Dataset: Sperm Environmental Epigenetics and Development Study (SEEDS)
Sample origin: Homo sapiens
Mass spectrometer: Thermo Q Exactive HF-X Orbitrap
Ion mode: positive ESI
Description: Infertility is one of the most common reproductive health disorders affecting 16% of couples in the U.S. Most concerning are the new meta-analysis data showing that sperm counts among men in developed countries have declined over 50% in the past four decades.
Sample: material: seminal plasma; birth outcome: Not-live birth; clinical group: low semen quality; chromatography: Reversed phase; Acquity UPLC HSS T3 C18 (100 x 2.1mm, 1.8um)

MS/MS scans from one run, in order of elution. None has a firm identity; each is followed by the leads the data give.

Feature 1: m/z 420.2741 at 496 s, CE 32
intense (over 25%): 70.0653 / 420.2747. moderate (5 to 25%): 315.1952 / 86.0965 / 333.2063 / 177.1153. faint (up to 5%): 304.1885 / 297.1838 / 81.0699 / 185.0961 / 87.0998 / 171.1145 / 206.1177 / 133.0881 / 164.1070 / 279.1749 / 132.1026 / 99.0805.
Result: Ion formula probably C24H38NO5+. Confidence 0.51. The spectrum may be mixed.
Peaks:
70.0653 C4H8N+
81.0699 C6H9+
86.0965 C5H12N+
315.1952 C20H27O3+
333.2063 C20H29O4+
420.2747 C24H38NO5+ precursor

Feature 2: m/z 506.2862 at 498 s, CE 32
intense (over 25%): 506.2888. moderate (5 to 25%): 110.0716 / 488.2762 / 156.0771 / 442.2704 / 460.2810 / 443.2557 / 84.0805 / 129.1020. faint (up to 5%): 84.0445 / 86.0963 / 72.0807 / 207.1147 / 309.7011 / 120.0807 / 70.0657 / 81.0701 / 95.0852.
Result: Ion formula probably C26H40N3O7+. Confidence 0.85. The spectrum may be mixed.
Peaks:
70.0657 C4H8N+
72.0807 C4H10N+
81.0701 C6H9+
84.0445 C4H6NO+
84.0805 C5H10N+
86.0963 C5H12N+
95.0852 C7H11+
110.0716 C5H8N3+
120.0807 C8H10N+
129.1020 C6H13N2O+
156.0771 C6H10N3O2+
442.2704 C25H36N3O4+
443.2557 C25H35N2O5+
460.2810 C25H38N3O5+
488.2762 C26H38N3O6+
506.2888 C26H40N3O7+ precursor

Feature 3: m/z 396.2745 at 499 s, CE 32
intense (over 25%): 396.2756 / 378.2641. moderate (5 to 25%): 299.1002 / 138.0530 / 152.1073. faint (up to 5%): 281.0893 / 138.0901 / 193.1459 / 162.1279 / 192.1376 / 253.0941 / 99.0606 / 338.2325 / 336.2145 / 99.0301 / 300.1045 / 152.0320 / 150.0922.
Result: Ion formula probably C22H38NO5+. A better scan would help confirm this. Confidence 0.72. The spectrum may be mixed.
Peaks:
152.1073 C9H14NO+
162.1279 C11H16N+
192.1376 C12H18NO+
378.2641 C22H36NO4+
396.2756 C22H38NO5+ precursor

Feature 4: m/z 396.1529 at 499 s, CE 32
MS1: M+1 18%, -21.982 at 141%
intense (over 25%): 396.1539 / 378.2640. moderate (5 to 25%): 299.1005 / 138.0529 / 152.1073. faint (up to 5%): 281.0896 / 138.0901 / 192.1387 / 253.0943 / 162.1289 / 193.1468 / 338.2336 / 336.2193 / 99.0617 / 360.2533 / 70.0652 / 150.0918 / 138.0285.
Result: Ion C19H23N3NaO5+, likely [M+Na]+ of C19H23N3O5; structure open. A better scan would help confirm this. Confidence 0.91.
Structure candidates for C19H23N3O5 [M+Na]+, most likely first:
0.44 O=C1CCC(C(=O)NC(Cc2ccccc2)C(=O)N2CCCC2C(=O)O)N1
0.04 CC(C)CC(C(=O)N1CCCC1C(=O)O)n1c(O)nc2ccccc2c1=O
0.52 not listed
Peaks:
138.0529 C5H9NNaO2+
152.1073 C9H14NO+
162.1289 C11H16N+
192.1387 C12H18NO+
253.0943 C13H14N2NaO2+
281.0896 C14H14N2NaO3+
299.1005 C14H16N2NaO4+
396.1539 C19H23N3NaO5+ precursor

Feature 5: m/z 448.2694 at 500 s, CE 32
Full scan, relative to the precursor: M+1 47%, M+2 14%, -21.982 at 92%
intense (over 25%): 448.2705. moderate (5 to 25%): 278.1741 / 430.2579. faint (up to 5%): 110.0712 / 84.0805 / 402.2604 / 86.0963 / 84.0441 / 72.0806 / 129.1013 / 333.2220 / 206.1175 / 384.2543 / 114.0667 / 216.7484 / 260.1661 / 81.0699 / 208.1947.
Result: Ion formula probably C25H38NO6+. Confidence 0.61.
Structure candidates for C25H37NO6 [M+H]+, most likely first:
0.16 CC=C(C)C1CCC2CC(C)CC(C)C2C1C(O)=C1C(=O)NC(CC(C)(O)C(=O)O)C1=O
0.84 not listed
Peaks:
72.0806 C4H10N+
81.0699 C6H9+
84.0441 C4H6NO+
84.0805 C5H10N+
86.0963 C5H12N+
206.1175 C12H16NO2+
333.2220 C24H29O+
384.2543 C24H34NO3+
430.2579 C25H36NO5+
448.2705 C25H38NO6+ precursor

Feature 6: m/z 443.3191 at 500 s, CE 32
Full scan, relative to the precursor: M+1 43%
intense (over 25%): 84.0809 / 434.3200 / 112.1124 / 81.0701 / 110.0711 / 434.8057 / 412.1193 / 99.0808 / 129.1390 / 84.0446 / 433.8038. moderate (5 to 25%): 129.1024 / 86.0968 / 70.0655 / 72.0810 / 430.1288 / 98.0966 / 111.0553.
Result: Fragments with one fitting formula: 129.1390 C7H17N2+, 129.1024 C6H13N2O+, 112.1124 C7H14N+, 111.0553 C5H7N2O+, 110.0711 C5H8N3+, 99.0808 C6H11O+, 98.0966 C6H12N+, 86.0968 C5H12N+, 84.0809 C5H10N+, 84.0446 C4H6NO+, 81.0701 C6H9+, 72.0810 C4H10N+, 70.0655 C4H8N+.

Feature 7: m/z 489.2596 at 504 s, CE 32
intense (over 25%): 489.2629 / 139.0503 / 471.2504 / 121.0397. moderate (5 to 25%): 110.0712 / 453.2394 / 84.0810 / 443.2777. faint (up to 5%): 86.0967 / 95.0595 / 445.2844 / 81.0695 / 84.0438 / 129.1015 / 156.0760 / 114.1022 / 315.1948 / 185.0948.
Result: Ion C26H37N2O7+, likely [M+H]+ of C26H36N2O7; structure open. Likely class: Prenol lipids. Confidence 0.86. The spectrum may be mixed.
Peaks:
81.0695 C6H9+
84.0438 C4H6NO+
84.0810 C5H10N+
86.0967 C5H12N+
95.0595 C5H7N2+
121.0397 C6H5N2O+
129.1015 C6H13N2O+
139.0503 C6H7N2O2+
315.1948 C20H27O3+
453.2394 C26H33N2O5+
471.2504 C26H35N2O6+
489.2629 C26H37N2O7+ precursor

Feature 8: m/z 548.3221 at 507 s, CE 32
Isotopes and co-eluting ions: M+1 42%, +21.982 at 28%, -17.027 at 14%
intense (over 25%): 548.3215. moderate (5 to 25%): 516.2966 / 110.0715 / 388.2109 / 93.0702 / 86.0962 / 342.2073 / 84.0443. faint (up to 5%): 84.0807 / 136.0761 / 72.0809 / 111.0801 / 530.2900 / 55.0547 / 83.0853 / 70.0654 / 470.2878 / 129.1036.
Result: Ion formula probably C30H46NO8+. A better scan would help confirm this. Confidence 0.75.
Peaks:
55.0547 C4H7+
70.0654 C4H8N+
72.0809 C4H10N+
83.0853 C6H11+
84.0443 C4H6NO+
84.0807 C5H10N+
86.0962 C5H12N+
93.0702 C7H9+
111.0801 C7H11O+
136.0761 C8H10NO+
342.2073 C21H28NO3+
388.2109 C22H30NO5+
470.2878 C25H42O8+•
516.2966 C29H42NO7+
548.3215 C30H46NO8+ precursor

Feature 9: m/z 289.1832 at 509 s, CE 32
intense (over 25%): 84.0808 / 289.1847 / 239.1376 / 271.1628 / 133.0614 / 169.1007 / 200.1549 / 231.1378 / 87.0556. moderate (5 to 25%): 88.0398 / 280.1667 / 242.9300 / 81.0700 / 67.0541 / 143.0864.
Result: Fragments with one fitting formula: 88.0398 C3H6NO2+, 87.0556 C3H7N2O+, 84.0808 C5H10N+, 81.0700 C6H9+, 67.0541 C5H7+.

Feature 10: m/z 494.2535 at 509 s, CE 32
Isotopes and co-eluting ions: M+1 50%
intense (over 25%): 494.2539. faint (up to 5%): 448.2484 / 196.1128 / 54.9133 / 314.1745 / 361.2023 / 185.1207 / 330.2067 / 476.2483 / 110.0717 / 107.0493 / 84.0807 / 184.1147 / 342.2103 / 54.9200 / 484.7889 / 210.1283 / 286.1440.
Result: Ion formula probably C29H36NO6+. Confidence 0.82.
Peaks:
84.0807 C5H10N+
107.0493 C7H7O+
185.1207 C13H15N+•
196.1128 C14H14N+
210.1283 C15H16N+
286.1440 C17H20NO3+
314.1745 C19H24NO3+
330.2067 C20H28NO3+
361.2023 C21H29O5+
448.2484 C28H34NO4+
494.2539 C29H36NO6+ precursor

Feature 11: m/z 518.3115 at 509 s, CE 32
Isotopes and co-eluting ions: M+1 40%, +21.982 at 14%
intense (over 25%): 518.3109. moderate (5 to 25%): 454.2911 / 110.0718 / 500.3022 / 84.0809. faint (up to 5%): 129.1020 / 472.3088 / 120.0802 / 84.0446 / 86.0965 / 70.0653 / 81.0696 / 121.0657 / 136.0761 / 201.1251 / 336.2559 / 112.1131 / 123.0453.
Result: Losses from the precursor: H2O to 500.3022. Fragments with one fitting formula: 136.0761 C8H10NO+, 129.1020 C6H13N2O+, 110.0718 C5H8N3+, 86.0965 C5H12N+, 84.0809 C5H10N+, 84.0446 C4H6NO+, 81.0696 C6H9+, 70.0653 C4H8N+.

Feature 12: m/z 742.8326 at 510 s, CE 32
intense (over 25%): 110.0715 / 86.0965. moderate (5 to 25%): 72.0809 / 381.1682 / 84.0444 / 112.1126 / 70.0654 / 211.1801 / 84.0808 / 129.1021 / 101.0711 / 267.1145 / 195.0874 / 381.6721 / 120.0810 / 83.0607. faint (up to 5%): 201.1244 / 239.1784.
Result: Fragments with one fitting formula: 129.1021 C6H13N2O+, 120.0810 C8H10N+, 112.1126 C7H14N+, 110.0715 C5H8N3+, 101.0711 C4H9N2O+, 86.0965 C5H12N+, 84.0808 C5H10N+, 84.0444 C4H6NO+, 83.0607 C4H7N2+, 72.0809 C4H10N+, 70.0654 C4H8N+. The spectrum may be mixed.

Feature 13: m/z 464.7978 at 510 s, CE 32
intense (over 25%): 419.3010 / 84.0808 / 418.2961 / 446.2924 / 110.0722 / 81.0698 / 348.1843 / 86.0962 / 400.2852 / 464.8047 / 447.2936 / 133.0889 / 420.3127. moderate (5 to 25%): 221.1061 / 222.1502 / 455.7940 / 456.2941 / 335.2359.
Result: Fragments with one fitting formula: 86.0962 C5H12N+, 84.0808 C5H10N+, 81.0698 C6H9+. The spectrum may be mixed.

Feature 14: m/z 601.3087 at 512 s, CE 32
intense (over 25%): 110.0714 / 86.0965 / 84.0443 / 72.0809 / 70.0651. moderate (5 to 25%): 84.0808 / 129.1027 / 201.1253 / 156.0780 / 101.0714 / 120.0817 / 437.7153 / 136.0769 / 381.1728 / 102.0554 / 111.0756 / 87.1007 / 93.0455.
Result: Fragments with one fitting formula: 129.1027 C6H13N2O+, 110.0714 C5H8N3+, 102.0554 C4H8NO2+, 101.0714 C4H9N2O+, 86.0965 C5H12N+, 84.0808 C5H10N+, 84.0443 C4H6NO+, 72.0809 C4H10N+, 70.0651 C4H8N+. The spectrum may be mixed.

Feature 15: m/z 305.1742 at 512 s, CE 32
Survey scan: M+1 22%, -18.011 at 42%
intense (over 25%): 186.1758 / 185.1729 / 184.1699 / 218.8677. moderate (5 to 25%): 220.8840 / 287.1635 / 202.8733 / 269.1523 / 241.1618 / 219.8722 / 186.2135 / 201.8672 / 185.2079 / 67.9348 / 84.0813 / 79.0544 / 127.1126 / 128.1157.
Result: Losses from the precursor: H2O to 287.1635. Fragments with one fitting formula: 84.0813 C5H10N+, 79.0544 C6H7+.

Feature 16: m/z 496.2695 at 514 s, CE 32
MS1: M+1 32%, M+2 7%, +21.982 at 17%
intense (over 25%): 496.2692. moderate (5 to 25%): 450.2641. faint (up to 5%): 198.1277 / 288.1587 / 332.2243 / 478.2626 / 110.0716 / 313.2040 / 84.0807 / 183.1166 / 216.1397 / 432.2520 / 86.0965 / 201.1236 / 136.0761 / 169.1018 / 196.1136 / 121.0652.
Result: Ion formula probably C29H38NO6+. Confidence 0.68.
Peaks:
84.0807 C5H10N+
86.0965 C5H12N+
121.0652 C8H9O+
136.0761 C8H10NO+
169.1018 C13H13+
183.1166 C14H15+
198.1277 C14H16N+
288.1587 C17H22NO3+
313.2040 C20H27NO2+•
432.2520 C25H36O6+•
450.2641 C28H36NO4+
496.2692 C29H38NO6+ precursor

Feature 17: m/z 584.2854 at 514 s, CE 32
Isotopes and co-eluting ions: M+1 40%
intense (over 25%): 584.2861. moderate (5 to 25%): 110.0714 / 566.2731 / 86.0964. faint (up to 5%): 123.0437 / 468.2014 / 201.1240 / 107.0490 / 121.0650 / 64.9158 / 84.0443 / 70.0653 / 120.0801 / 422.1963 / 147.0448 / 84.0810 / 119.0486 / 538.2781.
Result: Fragments with one fitting formula: 123.0437 C7H7O2+, 121.0650 C8H9O+, 110.0714 C5H8N3+, 107.0490 C7H7O+, 86.0964 C5H12N+, 84.0810 C5H10N+, 84.0443 C4H6NO+, 70.0653 C4H8N+.

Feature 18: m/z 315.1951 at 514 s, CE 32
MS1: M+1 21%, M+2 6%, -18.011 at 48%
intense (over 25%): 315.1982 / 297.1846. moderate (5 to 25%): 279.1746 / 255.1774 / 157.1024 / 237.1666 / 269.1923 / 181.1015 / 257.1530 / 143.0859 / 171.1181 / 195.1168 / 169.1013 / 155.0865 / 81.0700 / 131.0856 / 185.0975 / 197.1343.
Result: Formula candidates: C20H27O3+ (58% of fragment height). If C20H27O3+: fragments: 297.1846 C20H25O2+, 279.1746 C20H23O+, 257.1530 C17H21O2+, 195.1168 C15H15+, 181.1015 C14H13+, 169.1013 C13H13+, 155.0865 C12H11+, 143.0859 C11H11+, 131.0856 C10H11+, 81.0700 C6H9+. Losses from the precursor: H2O to 297.1846, 2 H2O to 279.1746.

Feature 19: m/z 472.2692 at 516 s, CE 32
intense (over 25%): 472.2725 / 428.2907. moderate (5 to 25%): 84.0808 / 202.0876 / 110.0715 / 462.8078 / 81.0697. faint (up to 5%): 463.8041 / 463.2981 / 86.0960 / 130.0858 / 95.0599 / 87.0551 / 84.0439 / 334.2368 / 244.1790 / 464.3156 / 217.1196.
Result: Fragments with one fitting formula: 110.0715 C5H8N3+, 87.0551 C3H7N2O+, 86.0960 C5H12N+, 84.0808 C5H10N+, 84.0439 C4H6NO+, 81.0697 C6H9+. The spectrum may be mixed.

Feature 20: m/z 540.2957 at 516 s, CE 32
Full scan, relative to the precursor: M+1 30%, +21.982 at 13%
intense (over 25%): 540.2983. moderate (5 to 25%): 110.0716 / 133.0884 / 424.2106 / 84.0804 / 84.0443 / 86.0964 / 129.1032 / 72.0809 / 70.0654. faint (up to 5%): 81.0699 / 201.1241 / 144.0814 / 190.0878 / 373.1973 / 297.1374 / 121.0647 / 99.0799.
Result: Fragments with one fitting formula: 144.0814 C10H10N+, 121.0647 C8H9O+, 110.0716 C5H8N3+, 86.0964 C5H12N+, 84.0804 C5H10N+, 84.0443 C4H6NO+, 81.0699 C6H9+, 72.0809 C4H10N+, 70.0654 C4H8N+.

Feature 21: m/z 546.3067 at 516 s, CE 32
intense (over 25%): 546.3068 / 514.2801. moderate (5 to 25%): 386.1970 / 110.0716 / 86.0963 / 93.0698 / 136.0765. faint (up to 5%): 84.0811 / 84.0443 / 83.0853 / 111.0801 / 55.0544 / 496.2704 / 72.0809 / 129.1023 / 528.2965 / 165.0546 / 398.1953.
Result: Losses from the precursor: CH4O to 514.2801. Fragments with one fitting formula: 129.1023 C6H13N2O+, 111.0801 C7H11O+, 110.0716 C5H8N3+, 93.0698 C7H9+, 86.0963 C5H12N+, 84.0811 C5H10N+, 84.0443 C4H6NO+, 83.0853 C6H11+, 72.0809 C4H10N+, 55.0544 C4H7+. The spectrum may be mixed.

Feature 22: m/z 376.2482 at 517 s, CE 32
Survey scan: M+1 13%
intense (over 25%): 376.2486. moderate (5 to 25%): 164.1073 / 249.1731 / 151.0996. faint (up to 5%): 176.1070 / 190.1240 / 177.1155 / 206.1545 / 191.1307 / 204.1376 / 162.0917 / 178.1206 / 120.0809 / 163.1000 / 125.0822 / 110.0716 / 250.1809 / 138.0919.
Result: Ion C22H34NO4+, likely [M+H]+ of C22H33NO4; structure open. Confidence 0.74.
Peaks:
120.0809 C8H10N+
138.0919 C8H12NO+
151.0996 C9H13NO+•
162.0917 C10H12NO+
163.1000 C10H13NO+•
164.1073 C10H14NO+
176.1070 C11H14NO+
177.1155 C11H15NO+•
191.1307 C12H17NO+•
204.1376 C13H18NO+
206.1545 C13H20NO+
249.1731 C15H23NO2+•
250.1809 C15H24NO2+
376.2486 C22H34NO4+ precursor

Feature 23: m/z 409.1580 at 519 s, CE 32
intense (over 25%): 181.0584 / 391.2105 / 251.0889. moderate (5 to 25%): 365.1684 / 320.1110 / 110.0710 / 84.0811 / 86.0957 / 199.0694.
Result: Fragments with one fitting formula: 110.0710 C5H8N3+, 84.0811 C5H10N+. The spectrum may be mixed.

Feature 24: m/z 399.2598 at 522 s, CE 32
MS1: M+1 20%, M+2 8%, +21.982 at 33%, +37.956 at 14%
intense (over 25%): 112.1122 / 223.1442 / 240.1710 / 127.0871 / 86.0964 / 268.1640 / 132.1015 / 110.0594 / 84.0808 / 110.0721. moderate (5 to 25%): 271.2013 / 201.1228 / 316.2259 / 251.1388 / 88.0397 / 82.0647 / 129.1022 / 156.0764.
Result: Formula candidates: C19H35N4O5+ (84% of fragment height). Fragments with one fitting formula: 156.0764 C6H10N3O2+, 129.1022 C6H13N2O+, 127.0871 C6H11N2O+, 112.1122 C7H14N+, 88.0397 C3H6NO2+, 86.0964 C5H12N+, 84.0808 C5H10N+, 82.0647 C5H8N+.

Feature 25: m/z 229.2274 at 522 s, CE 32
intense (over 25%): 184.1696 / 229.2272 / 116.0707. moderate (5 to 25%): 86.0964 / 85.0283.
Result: Ion formula probably C13H29N2O+. Confidence 0.81. The spectrum may be mixed.
Peaks:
86.0964 C5H12N+
184.1696 C11H22NO+
229.2272 C13H29N2O+ precursor
